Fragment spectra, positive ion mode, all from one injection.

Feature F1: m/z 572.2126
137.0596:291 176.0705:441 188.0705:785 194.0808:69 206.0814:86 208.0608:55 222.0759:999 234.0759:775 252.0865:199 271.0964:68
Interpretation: Tentative formulas, best first: C29H34NO11+ (92% of fragment height). If C29H34NO11+: assigned ions: 271.0964 C16H15O4+, 252.0865 C12H14NO5+, 234.0759 C12H12NO4+, 222.0759 C11H12NO4+, 208.0608 C10H10NO4+, 206.0814 C11H12NO3+, 194.0808 C10H12NO3+, 188.0705 C11H10NO2+, 176.0705 C10H10NO2+, 137.0596 C8H9O2+. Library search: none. Elutes at 4.2 min.

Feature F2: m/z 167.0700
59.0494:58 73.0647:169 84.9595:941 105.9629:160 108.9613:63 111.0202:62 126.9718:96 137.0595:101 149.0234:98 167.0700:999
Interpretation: Likely formula C9H10O3 ([M+H]+, ion C9H11O3+). Elutes at 4.2 min.

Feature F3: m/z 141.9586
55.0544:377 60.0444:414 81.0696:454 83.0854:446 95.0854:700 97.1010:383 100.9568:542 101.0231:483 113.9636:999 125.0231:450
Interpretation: Probably not a sample metabolite as such: iron adduct ion, FeC3H4NO2+. Confidence 0.97. Elutes at 4.2 min.

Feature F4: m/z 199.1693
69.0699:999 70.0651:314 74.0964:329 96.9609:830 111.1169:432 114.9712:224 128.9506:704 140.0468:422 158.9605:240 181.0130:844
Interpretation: Small ions: 111.1169 C8H15+, 69.0699 C5H9+. Formula: undetermined. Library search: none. Elutes at 4.0 min.

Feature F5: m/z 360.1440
123.0440:133[C7H7O2+] 159.0605:72 163.0754:339[C10H11O2+ (C9H11NO4 lost)] 190.0847:63 191.0706:114[C11H11O3+ (C8H11NO3 lost)] 208.0968:999[C11H14NO3+ (C8H8O3 lost)] 279.8195:71 307.1874:71 314.1019:267[C17H16NO5+ (C2H6O lost)] 342.0971:101
Interpretation: Likely formula C19H21NO6 ([M+H]+, ion C19H22NO6+). Confidence 0.73. Elutes at 4.2 min.

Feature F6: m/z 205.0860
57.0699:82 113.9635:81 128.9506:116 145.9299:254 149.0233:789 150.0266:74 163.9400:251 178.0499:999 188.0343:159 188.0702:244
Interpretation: Composition C12H13O3+; not identified further. Some main peaks are unassigned, so the spectrum may be mixed. Elutes at 4.2 min.

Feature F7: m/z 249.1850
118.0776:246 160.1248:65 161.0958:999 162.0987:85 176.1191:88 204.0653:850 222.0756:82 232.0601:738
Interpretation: Likely formula C16H24O2 ([M+H]+, ion C16H25O2+). Some main peaks are unassigned, so the spectrum may be mixed. Elutes at 4.2 min.

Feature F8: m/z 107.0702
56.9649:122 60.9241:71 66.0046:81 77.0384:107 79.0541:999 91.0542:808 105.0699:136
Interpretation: Composition C4H11O3+; not identified further. Some main peaks are unassigned, so the spectrum may be mixed. Elutes at 4.1 min.

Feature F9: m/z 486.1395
123.0439:657[C7H7O2+] 243.0649:734[C14H11O4+] 270.0755:999[C15H12NO4+] 271.0593:79[C15H11O5+] 283.0609:185[C16H11O5+] 288.0871:444[C15H14NO5+ (C9H10O5 lost)] 311.0549:53[C17H11O6+ (C7H13NO4 lost)] 334.0915:640[C16H16NO7+ (C8H8O3 lost)] 346.0919:75[C17H16NO7+ (C7H8O3 lost)] 405.0979:73[C23H17O7+ (CH7NO3 lost)]
Interpretation: Likely formula C24H23NO10 ([M+H]+, ion C24H24NO10+). Confidence 0.86. Elutes at 4.0 min.

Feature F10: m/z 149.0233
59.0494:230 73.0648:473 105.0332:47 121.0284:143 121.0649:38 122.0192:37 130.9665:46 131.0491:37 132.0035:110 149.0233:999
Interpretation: Best ion formula, uncertain: C8H5O3+. May be an in-source fragment. Elutes at 4.1 min.

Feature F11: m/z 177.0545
96.9609:110 113.9636:83 117.9346:57 118.0319:54 128.9505:102 141.9585:41 149.0232:999[C8H5O3+ (C2H4 lost)] 150.0266:61
Interpretation: Tentatively Monoethyl phthalate, CCOC(=O)c1ccccc1C(=O)O (C10H10O4, [M+H-H2O]+). Confidence 0.52. Elutes at 4.2 min.
Possible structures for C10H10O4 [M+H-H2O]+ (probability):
Monoethyl phthalate, CCOC(=O)c1ccccc1C(=O)O: 0.52
not listed: 0.48

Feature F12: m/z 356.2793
118.0776:212[C9H10+•] 160.1243:41 161.0958:971[C11H13O+ (C9H25NO3 lost)] 175.1116:73[C12H15O+ (C8H23NO3 lost)] 176.1195:327[C12H16O+•] 177.0908:437[C11H13O2+ (C9H25NO2 lost)] 249.1845:999 250.1886:94
Interpretation: Best ion formula, uncertain: C20H38NO4+. Confidence 0.78. Elutes at 4.2 min.

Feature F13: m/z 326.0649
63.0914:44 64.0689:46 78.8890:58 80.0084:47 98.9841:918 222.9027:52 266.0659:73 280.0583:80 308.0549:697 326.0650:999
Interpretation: Best ion formula, uncertain: C17H12NO6+. Elutes at 4.1 min.

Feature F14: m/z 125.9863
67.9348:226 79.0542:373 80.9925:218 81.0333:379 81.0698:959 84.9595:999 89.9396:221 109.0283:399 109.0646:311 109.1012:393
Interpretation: Formula: undetermined. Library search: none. Elutes at 4.1 min.

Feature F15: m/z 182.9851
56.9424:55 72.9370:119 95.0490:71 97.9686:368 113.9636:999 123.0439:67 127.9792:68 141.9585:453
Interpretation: Reads as inorganic or metal-containing ion. Confidence 0.80. Elutes at 4.2 min.

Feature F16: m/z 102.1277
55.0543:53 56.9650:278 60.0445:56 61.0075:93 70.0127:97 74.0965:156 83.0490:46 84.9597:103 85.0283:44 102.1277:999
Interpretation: Composition C6H16N+; not identified further. Elutes at 4.0 min.

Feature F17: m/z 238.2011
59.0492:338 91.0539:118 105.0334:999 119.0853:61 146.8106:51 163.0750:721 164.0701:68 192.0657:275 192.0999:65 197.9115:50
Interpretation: Formula: undetermined. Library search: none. Elutes at 4.1 min.

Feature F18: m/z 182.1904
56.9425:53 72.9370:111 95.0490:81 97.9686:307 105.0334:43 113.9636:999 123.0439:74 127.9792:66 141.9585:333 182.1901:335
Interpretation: Best ion formula, uncertain: C12H24N+. A better scan would help confirm this. Some main peaks are unassigned, so the spectrum may be mixed. Elutes at 4.1 min.

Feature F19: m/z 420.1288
71.0851:99[C5H11+] 75.0259:112 149.0237:341[C8H5O3+] 149.0444:120[C5H9O5+] 176.0703:595[C10H10NO2+] 188.0705:999[C11H10NO2+] 206.0826:120 208.0604:98[C10H10NO4+] 222.0763:565[C11H12NO4+ (C9H10O5 lost)] 234.0760:566[C12H12NO4+ (C8H10O5 lost)]
Interpretation: Best ion formula, uncertain: C20H22NO9+. Confidence 0.51. Elutes at 4.0 min.

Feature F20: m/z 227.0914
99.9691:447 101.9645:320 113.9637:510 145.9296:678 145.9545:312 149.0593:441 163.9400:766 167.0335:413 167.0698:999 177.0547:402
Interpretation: Likely formula C11H14O5 ([M+H]+, ion C11H15O5+). Some main peaks are unassigned, so the spectrum may be mixed. Elutes at 4.1 min.

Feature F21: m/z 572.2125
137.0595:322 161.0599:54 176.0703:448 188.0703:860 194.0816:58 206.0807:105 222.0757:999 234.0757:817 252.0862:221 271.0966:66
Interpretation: Tentative formulas, best first: C29H34NO11+ (95% of fragment height). If C29H34NO11+: fragment formulas: 271.0966 C16H15O4+, 252.0862 C12H14NO5+, 234.0757 C12H12NO4+, 222.0757 C11H12NO4+, 206.0807 C11H12NO3+, 194.0816 C10H12NO3+, 188.0703 C11H10NO2+, 176.0703 C10H10NO2+, 161.0599 C10H9O2+, 137.0595 C8H9O2+. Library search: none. Elutes at 4.0 min.

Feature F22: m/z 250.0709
118.0776:81 120.0569:43 149.0232:42[C8H5O3+ (C4H7NO2 lost)] 161.0960:280 162.0993:67 204.0654:883[C11H10NO3+ (CH2O2 lost)] 205.0687:81 222.0759:97[C11H12NO4+ (CO lost)] 232.0603:476[C12H10NO4+ (H2O lost)] 250.0708:999[C12H12NO5+ precursor]
Interpretation: Likely formula C12H11NO5 ([M+H]+, ion C12H12NO5+). Confidence 0.87. Elutes at 4.0 min.

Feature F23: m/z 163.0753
55.0543:189[C4H7+ (C6H4O2 lost)] 57.0701:342 84.9595:556 89.0594:478 101.9645:167 105.0333:837[C7H5O+ (C3H6O lost)] 121.0647:486[C8H9O+ (C2H2O lost)] 131.0490:502[C9H7O+ (CH4O lost)] 145.0647:472[C10H9O+ (H2O lost)] 163.0750:999[C10H11O2+ precursor]
Interpretation: Likely formula C10H10O2 ([M+H]+, ion C10H11O2+). Confidence 0.78. Elutes at 4.0 min.
Possible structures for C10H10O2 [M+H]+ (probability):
Benzoylacetone, CC(=O)CC(=O)c1ccccc1: 0.34
not listed: 0.66

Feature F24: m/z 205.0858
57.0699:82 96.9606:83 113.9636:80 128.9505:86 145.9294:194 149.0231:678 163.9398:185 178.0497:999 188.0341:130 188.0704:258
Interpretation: Composition C12H13O3+; not identified further. Some main peaks are unassigned, so the spectrum may be mixed. Elutes at 4.0 min.

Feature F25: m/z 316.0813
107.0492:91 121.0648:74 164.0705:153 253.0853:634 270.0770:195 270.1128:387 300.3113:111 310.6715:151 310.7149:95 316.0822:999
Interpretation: Best ion formula, uncertain: C16H14NO6+. Elutes at 4.1 min.

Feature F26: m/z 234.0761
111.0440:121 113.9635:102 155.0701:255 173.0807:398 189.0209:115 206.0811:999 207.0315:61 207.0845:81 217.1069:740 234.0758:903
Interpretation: Likely formula C12H11NO4 ([M+H]+, ion C12H12NO4+). Elutes at 4.2 min.

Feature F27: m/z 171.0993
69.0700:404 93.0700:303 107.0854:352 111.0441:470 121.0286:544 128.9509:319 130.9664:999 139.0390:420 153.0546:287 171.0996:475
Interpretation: Composition C7H16NaO3+; not identified further. This ion alone may not settle the call. Some main peaks are unassigned, so the spectrum may be mixed. Elutes at 4.0 min.

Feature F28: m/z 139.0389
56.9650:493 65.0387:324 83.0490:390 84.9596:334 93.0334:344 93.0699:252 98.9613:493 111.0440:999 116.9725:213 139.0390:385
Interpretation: Composition C7H7O3+; not identified further. Elutes at 4.0 min.

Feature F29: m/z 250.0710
118.0776:108[C9H10+•] 120.0569:55 149.0233:53[C8H5O3+ (C4H7NO2 lost)] 161.0959:432 162.0994:63 204.0654:824[C11H10NO3+ (CH2O2 lost)] 205.0687:58 222.0763:106[C11H12NO4+ (CO lost)] 232.0601:458[C12H10NO4+ (H2O lost)] 250.0707:999[C12H12NO5+ precursor]
Interpretation: Likely formula C12H11NO5 ([M+H]+, ion C12H12NO5+). Confidence 0.87. Elutes at 4.2 min.

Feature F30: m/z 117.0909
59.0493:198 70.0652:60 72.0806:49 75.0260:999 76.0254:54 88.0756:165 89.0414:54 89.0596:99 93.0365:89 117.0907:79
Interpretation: Composition C6H13O2+; not identified further. A better scan would help confirm this. Some main peaks are unassigned, so the spectrum may be mixed. Elutes at 4.2 min.

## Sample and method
The study covers: Aspergillaceae sp., Meruliaceae sp.
Mass spectrometer: Q Exactive Plus
Extract: 50/50 methanol/water
Material: unwetted wood shavings
Project: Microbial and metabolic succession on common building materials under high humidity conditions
